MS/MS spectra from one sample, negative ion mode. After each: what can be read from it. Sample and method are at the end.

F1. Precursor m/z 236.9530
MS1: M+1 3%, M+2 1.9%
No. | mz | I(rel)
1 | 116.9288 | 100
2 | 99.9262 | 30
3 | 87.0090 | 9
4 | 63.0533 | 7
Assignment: Reads as inorganic or metal-containing ion. A better scan would help confirm this. Retention time: 634 s. CE 77.

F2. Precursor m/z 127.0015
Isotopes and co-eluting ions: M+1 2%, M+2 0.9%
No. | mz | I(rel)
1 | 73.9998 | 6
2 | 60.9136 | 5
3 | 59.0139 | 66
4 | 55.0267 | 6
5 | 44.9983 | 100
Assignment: Reads as salt cluster ion (C3H4O4Na-). A better scan would help confirm this. Retention time: 635 s. CE 77.

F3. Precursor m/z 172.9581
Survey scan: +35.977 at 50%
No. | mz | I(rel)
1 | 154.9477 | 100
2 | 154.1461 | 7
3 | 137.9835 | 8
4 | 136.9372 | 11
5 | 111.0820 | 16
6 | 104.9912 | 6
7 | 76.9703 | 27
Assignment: Neutral losses: H2O to 154.9477, 2 H2O to 136.9372. Tentative composition C2H5O5S2-. A better scan would help confirm this. Retention time: 635 s. CE 77.

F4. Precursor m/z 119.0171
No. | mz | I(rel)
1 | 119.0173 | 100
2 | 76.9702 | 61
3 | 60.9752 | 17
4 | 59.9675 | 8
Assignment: Neutral losses: C3H6 to 76.9702. Tentative composition C4H7O2S-. Class: Sulfonyls. The spectrum may be mixed. Retention time: 636 s. CE 77.

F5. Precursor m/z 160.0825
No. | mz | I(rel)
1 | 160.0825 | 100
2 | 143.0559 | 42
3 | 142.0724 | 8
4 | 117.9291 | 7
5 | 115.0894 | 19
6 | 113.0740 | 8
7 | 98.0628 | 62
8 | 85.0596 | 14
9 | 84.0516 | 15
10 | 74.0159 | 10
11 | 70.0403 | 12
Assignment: Neutral losses: NH3 to 143.0559, H2O to 142.0724. No confident formula. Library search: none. Retention time: 636 s. CE 77.

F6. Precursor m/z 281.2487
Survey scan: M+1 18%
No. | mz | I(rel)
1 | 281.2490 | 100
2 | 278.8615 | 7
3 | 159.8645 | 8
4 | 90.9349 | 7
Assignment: Ion formula C18H33O2-; adduct and structure open. Retention time: 636 s. CE 77.

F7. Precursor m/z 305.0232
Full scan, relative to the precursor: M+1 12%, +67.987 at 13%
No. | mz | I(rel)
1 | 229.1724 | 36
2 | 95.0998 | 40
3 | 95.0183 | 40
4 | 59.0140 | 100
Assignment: Reads as salt cluster ion (C8H12O8Na3-). A better scan would help confirm this. Retention time: 637 s. CE 77.

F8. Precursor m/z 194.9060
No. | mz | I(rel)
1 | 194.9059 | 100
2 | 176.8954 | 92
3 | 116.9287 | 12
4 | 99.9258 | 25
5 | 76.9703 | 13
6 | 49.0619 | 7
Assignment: Reads as inorganic or metal-containing ion. Retention time: 637 s. CE 77.

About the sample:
Instrument: Thermo Orbitrap Exploris 240
Run type: pooled QC
Sample: material: Bacterial cells
Dataset: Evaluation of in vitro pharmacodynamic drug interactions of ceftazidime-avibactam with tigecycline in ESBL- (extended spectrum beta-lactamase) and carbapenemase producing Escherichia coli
